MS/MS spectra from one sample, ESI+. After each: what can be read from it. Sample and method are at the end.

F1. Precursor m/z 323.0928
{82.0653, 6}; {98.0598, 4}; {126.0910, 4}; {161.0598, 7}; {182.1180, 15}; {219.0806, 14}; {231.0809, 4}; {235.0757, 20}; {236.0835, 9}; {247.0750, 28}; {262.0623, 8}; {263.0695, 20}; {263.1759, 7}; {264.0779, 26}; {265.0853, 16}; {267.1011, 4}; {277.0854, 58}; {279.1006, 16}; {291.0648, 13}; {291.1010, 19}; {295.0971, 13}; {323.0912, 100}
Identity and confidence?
Likely formula C19H14O5 ([M+H]+, ion C19H15O5+). Observed at 4.8 min.
Peak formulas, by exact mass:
161.0598 C10H9O2+
219.0806 C16H11O+
231.0809 C17H11O+
235.0757 C16H11O2+
236.0835 C16H12O2+•
247.0750 C17H11O2+
262.0623 C17H10O3+•
263.0695 C17H11O3+
264.0779 C17H12O3+•
265.0853 C17H13O3+
267.1011 C17H15O3+
277.0854 C18H13O3+
279.1006 C18H15O3+
291.0648 C18H11O4+
295.0971 C18H15O4+
323.0912 C19H15O5+ (precursor)

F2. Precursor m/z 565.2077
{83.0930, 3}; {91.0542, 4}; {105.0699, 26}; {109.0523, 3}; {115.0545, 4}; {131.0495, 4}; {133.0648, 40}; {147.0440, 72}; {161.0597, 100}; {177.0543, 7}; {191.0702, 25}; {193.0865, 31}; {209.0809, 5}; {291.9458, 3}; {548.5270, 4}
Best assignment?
Tentative composition C31H33O10+. Observed at 4.8 min.
Peak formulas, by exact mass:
105.0699 C8H9+
131.0495 C9H7O+
133.0648 C9H9O+
147.0440 C9H7O2+
161.0597 C10H9O2+
177.0543 C10H9O3+
191.0702 C11H11O3+
193.0865 C11H13O3+
209.0809 C11H13O4+
Ranked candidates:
COc1cc(C(O)C(C)Oc2c(OC)cc(C=CCOC(=O)C=Cc3ccc(O)cc3)cc2OC)cc2c1OCO2 as [M+H]+ (in silico): 0.08
COc1cc(C(O)C(COC(=O)C=Cc2ccc(O)cc2)Oc2c(OC)cc(C=CCO)cc2OC)cc(OC)c1O as [M+H-H2O]+ (in silico): 0.03
other: 0.89

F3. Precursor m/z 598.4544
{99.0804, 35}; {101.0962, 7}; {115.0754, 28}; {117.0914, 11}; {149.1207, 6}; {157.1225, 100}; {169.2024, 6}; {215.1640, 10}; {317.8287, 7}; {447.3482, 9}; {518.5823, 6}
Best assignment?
Likely formula C30H60O10 ([M+NH4]+, ion C30H64NO10+). Observed at 5.2 min.
Peak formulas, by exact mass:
99.0804 C6H11O+
101.0962 C6H13O+
115.0754 C6H11O2+
117.0914 C6H13O2+
157.1225 C9H17O2+
215.1640 C12H23O3+
Ranked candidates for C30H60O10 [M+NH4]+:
C=CCOCC(C)OCC(C)OCC(C)OCC(C)OCC(C)OCC(C)OCC(C)OCC(C)OCC(C)O (in silico): 0.16
C=CCOC(C)COC(C)COC(C)COC(C)COC(C)COC(C)COC(C)COC(C)COC(C)CO (in silico): 0.04
1,5,9,13,17,21,25,29,33,37-decaoxacyclotetracontane, C1COCCCOCCCOCCCOCCCOCCCOCCCOCCCOCCCOCCCOC1: 0.03
other: 0.77

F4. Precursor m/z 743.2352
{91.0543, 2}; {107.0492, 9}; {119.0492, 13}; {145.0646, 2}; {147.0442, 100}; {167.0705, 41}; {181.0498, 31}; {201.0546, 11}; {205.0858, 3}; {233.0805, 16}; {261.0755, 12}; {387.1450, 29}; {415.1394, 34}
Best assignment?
Candidate ion formulas, none certain: C40H39O14+ (score 0.36, explains 94%); C33H43O19+ (score 0.13, explains 94%). Observed at 4.4 min.

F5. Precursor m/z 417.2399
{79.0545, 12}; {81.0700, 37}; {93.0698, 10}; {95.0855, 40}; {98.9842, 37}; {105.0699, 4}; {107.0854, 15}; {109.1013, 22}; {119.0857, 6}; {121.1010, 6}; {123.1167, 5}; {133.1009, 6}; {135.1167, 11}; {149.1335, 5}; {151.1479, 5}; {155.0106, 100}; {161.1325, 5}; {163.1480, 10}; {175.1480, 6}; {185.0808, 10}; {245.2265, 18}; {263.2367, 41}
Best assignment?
Tentative composition C21H38O6P+. Observed at 5.2 min.
Peak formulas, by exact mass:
79.0545 C6H7+
81.0700 C6H9+
93.0698 C7H9+
95.0855 C7H11+
98.9842 H4O4P+
105.0699 C8H9+
107.0854 C8H11+
109.1013 C8H13+
119.0857 C9H11+
121.1010 C9H13+
123.1167 C9H15+
133.1009 C10H13+
135.1167 C10H15+
149.1335 C11H17+
151.1479 C11H19+
155.0106 C3H8O5P+
161.1325 C12H17+
163.1480 C12H19+
175.1480 C13H19+
245.2265 C18H29+
263.2367 C18H31O+
Ranked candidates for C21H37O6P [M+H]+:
CPA(18:2(9Z,12Z)/0:0), CCCCCC=CCC=CCCCCCCCC(=O)OCC1COP(=O)(O)O1: 0.43
other: 0.57

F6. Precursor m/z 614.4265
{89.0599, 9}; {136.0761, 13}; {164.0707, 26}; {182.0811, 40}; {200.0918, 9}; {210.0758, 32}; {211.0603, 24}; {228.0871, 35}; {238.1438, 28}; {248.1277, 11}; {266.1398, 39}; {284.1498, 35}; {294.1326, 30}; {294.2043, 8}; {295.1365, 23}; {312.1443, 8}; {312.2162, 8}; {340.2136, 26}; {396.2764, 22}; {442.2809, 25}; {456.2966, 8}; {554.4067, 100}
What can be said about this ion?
Likely formula C33H59NO9 ([M+H]+, ion C33H60NO9+). Observed at 5.7 min.
Peak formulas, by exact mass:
136.0761 C8H10NO+
164.0707 C9H10NO2+
182.0811 C9H12NO3+
200.0918 C9H14NO4+
210.0758 C10H12NO4+
211.0603 C10H11O5+
228.0871 C10H14NO5+
238.1438 C13H20NO3+
248.1277 C14H18NO3+
266.1398 C14H20NO4+
284.1498 C14H22NO5+
294.1326 C15H20NO5+
312.1443 C15H22NO6+
312.2162 C17H30NO4+
340.2136 C18H30NO5+
396.2764 C22H38NO5+
442.2809 C23H40NO7+
456.2966 C24H42NO7+
554.4067 C31H56NO7+

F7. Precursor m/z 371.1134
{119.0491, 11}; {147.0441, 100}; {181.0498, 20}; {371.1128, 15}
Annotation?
Likely formula C20H18O7 ([M+H]+, ion C20H19O7+). Observed at 4.9 min.
Peak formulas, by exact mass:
119.0491 C8H7O+
147.0441 C9H7O2+
181.0498 C9H9O4+
371.1128 C20H19O7+ (precursor)
Ranked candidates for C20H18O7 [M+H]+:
COc1cc(C=CC(=O)OC(=O)C=Cc2ccc(O)cc2)cc(OC)c1O: 0.10
COc1cc(C=CC(=O)Oc2ccc(C=CC(=O)O)cc2)cc(OC)c1O (in silico): 0.05
COc1cc(C=CC(=O)O)cc(OC)c1OC(=O)C=Cc1ccc(O)cc1 (in silico): 0.03
other: 0.82

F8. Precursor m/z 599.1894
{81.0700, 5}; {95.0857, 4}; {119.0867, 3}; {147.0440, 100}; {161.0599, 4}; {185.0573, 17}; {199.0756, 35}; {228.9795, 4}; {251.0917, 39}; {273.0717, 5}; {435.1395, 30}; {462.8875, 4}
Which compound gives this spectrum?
Candidate ion formulas, none certain: C20H36N2NaO17+ (score 0.11, explains 92%). Small ions: 81.0700 C6H9+. Observed at 4.7 min.

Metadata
Organism or sample type: Zea mays
Acquired on: Q-Exactive
Preparation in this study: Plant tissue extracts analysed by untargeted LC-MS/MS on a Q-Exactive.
Material: root
Treatment: uninoculated control
Time: time point T4
Project: Corn Time Laps II
Accession: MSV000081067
